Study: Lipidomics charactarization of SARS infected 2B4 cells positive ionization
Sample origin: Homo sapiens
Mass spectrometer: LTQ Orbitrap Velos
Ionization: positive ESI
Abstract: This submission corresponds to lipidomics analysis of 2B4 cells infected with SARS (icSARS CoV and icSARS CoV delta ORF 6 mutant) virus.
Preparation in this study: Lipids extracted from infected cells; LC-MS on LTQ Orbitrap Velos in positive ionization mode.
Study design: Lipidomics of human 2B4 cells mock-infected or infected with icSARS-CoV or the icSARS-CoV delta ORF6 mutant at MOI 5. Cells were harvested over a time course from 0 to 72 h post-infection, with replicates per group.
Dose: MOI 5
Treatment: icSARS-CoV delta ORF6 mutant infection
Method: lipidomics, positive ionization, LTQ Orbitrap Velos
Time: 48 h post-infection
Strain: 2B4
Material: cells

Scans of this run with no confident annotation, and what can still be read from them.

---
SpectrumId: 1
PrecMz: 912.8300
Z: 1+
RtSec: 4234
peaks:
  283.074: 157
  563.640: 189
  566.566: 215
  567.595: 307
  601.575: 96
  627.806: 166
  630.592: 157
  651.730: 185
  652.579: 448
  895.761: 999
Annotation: Ion formula probably C59H110NO5+. This scan alone may not settle the call.

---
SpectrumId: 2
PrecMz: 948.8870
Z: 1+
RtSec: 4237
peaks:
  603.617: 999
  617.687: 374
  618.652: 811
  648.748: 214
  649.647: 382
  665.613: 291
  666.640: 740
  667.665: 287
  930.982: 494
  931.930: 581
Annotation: Composition C60H118NO6+; not identified further.

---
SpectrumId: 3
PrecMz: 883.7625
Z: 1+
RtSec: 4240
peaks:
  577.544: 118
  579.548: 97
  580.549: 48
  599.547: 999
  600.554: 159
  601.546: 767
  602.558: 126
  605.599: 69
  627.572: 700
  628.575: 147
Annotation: Composition C55H104NaO6+; not identified further. This scan alone may not settle the call.

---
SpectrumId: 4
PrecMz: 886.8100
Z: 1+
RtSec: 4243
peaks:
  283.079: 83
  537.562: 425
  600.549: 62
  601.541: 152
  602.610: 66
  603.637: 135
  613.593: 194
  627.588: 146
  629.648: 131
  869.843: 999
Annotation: Ion formula probably C57H108NO5+. This scan alone may not settle the call.

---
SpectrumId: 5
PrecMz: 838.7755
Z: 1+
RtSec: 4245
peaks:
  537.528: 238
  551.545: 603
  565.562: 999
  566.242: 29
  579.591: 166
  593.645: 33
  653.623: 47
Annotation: Ion formula probably C52H104NO6+. This scan alone may not settle the call.

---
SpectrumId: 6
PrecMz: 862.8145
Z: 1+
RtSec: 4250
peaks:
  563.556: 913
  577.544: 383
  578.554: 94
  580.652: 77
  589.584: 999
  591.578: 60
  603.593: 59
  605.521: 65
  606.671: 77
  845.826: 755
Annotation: Ion formula probably C55H108NO5+. This scan alone may not settle the call.

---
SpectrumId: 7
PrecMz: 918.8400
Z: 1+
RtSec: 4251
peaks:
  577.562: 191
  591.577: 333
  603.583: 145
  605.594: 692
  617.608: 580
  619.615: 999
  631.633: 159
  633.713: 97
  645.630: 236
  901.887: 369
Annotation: Ion formula probably C58H112NO6+.

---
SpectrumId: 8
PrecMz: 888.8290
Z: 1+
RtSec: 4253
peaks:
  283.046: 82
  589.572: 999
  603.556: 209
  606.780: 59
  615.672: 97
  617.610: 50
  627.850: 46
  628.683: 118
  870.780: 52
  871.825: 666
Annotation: Ion formula probably C57H110NO5+. Confidence 0.56.
Peak assignments: 871.825 C57H109NO4+•; 615.672 C44H87+; 603.556 C39H73NO3+•

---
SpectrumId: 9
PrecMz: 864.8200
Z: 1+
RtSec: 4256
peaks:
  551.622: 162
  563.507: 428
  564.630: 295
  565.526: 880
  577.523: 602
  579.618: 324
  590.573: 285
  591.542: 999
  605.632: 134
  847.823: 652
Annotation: Ion formula probably C55H108NO5+. What was isolated is the M+2 isotope of that ion.

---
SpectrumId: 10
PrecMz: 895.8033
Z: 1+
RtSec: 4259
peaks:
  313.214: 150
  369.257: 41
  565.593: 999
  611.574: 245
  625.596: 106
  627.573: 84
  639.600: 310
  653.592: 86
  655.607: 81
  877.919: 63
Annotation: Composition C59H107O5+; not identified further. This scan alone may not settle the call.

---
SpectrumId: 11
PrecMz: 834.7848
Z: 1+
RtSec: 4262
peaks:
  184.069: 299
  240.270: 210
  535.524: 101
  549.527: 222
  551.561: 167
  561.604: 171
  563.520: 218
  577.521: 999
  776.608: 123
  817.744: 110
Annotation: Ion formula probably C53H104NO5+.

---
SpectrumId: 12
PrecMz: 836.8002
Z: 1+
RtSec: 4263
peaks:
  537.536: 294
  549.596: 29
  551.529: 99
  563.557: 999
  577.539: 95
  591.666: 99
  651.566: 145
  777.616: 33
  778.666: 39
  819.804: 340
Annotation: Ion formula probably C53H106NO5+. This scan alone may not settle the call. Confidence 0.75.

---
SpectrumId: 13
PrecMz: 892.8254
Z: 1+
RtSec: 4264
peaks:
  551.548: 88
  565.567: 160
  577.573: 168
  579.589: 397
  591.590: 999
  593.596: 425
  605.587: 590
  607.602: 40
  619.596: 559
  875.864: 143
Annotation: Ion formula probably C56H110NO6+. Confidence 0.74.
Peak assignments: 619.596 C41H79O3+

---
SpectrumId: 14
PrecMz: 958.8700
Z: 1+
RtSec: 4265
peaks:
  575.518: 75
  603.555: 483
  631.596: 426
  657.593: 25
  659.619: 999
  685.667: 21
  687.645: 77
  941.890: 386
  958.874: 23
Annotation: Ion formula probably C61H116NO6+.

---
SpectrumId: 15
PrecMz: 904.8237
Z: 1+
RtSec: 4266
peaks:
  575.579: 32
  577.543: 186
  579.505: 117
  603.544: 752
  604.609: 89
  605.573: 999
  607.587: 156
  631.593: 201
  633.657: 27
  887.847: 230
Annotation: Composition C57H110NO6+; not identified further. This scan alone may not settle the call.

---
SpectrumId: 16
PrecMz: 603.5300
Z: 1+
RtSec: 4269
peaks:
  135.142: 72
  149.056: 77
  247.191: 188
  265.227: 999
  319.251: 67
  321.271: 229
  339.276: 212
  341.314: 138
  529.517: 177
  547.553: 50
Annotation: Composition C39H71O4+; not identified further. This scan alone may not settle the call.

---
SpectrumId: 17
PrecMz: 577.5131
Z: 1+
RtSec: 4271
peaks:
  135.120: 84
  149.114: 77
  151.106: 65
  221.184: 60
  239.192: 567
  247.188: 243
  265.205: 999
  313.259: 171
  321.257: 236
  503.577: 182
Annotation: Composition C37H69O4+; not identified further. This scan alone may not settle the call.

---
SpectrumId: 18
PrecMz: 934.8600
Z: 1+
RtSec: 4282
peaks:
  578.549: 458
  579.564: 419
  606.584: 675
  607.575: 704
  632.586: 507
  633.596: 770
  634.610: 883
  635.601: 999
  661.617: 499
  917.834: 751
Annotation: Ion formula probably C59H114NO6+. What was isolated is the M+2 isotope of that ion.

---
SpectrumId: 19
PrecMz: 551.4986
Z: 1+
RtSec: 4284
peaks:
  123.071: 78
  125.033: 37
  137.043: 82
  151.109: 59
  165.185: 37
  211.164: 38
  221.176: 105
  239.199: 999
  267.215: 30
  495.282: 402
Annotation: Composition C35H67O4+; not identified further. Class: Glycerolipids. This scan alone may not settle the call. Confidence 0.98.
Peak assignments: 239.199 C15H27O2+

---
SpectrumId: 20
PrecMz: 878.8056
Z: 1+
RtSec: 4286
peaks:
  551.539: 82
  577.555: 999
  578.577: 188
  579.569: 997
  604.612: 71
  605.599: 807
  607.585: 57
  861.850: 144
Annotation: Ion formula probably C55H108NO6+.

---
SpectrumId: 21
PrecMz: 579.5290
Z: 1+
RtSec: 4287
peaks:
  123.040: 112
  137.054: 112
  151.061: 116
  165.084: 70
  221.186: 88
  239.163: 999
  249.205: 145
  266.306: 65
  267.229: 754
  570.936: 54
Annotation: Ion formula probably C37H71O4+.
Peak assignments: 267.229 C17H31O2+; 249.205 C13H29O4+; 239.163 C14H23O3+

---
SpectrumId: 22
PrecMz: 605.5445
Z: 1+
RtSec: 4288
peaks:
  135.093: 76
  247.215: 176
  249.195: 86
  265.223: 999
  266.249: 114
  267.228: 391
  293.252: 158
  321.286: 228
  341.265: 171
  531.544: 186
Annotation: Ion formula probably C39H73O4+. This scan alone may not settle the call.

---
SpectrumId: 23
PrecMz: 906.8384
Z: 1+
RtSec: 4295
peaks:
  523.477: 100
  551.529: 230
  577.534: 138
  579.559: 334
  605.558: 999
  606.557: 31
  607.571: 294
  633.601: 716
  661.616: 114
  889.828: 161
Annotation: Ion formula probably C57H112NO6+.

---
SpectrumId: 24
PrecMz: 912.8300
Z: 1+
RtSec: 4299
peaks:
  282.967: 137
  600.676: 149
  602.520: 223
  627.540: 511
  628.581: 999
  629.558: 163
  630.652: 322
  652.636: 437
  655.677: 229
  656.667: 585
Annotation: Ion formula probably C59H110NO5+. Confidence 0.55.
Peak assignments: 656.667 C45H86NO+; 652.636 C45H82NO+; 630.652 C43H84NO+; 628.581 C38H78NO5+; 602.520 C39H70O4+•

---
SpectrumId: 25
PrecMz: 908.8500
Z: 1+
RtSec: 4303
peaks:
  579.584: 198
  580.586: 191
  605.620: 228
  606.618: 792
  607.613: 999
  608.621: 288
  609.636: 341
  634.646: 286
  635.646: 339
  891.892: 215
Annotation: Ion formula probably C57H112NO6+. What was isolated is the M+2 isotope of that ion.

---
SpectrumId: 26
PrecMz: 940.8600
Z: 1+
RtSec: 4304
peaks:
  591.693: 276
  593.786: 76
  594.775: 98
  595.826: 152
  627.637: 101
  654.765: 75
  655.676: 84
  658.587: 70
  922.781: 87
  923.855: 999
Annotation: Ion formula probably C61H114NO5+. Confidence 0.58.
Peak assignments: 923.855 C61H113NO4+•; 627.637 C44H83O+
Chance of each structure for C61H113NO5 [M+H]+: CCCCCC=CCC=CCCCCCCCCCC(=O)OCCCCCCCCCCCCCCC=CCCCCCCCCCCC(=O)NC(CO)C(O)C=CCCCCCCCCC: 0.05; CCCCCC=CCC=CCCCCCCCCCC(=O)OCCCCCCCCCCCC=CCCCCCCCC(=O)NC(CO)C(O)C=CCCCCCCCCCCCCCCC: 0.04; CCCCCC=CCC=CCCCCCCCCCC(=O)OCCCCCC=CCCCCCCCC(=O)NC(CO)C(O)C=CCCCCCCCCCCCCCCCCCCCCC: 0.04; CCCCCC=CCC=CCCCCCCCCCC(=O)OCCCCCCCCC=CCCCCCCCCCC(=O)NC(CO)C(O)C=CCCCCCCCCCCCCCCCC: 0.04; CCCCCC=CCC=CCCCCCCCCCC(=O)OCCCCCCCCCC=CCCCCCCCC(=O)NC(CO)C(O)C=CCCCCCCCCCCCCCCCCC: 0.04; not listed: 0.79

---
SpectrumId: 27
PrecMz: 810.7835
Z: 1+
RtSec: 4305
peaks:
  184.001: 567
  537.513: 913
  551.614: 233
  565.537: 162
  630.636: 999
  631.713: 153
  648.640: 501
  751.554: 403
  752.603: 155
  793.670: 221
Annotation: Ion formula probably C51H104NO5+.

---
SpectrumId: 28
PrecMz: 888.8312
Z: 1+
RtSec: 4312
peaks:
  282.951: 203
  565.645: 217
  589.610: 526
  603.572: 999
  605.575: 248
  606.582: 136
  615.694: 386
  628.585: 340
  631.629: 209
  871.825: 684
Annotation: Ion formula probably C57H110NO5+.

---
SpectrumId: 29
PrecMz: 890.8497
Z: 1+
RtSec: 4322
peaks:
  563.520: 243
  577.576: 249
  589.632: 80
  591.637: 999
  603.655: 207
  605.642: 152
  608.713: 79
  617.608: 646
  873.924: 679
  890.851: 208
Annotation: Ion formula probably C57H112NO5+. This scan alone may not settle the call. Confidence 0.74.
Peak assignments: 890.851 C57H112NO5+ (precursor); 591.637 C41H83O+

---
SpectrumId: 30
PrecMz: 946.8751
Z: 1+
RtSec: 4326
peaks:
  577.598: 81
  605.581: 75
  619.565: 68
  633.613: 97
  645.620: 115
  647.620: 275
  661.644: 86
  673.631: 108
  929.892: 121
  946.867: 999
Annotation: Composition C60H116NO6+; not identified further. This scan alone may not settle the call.
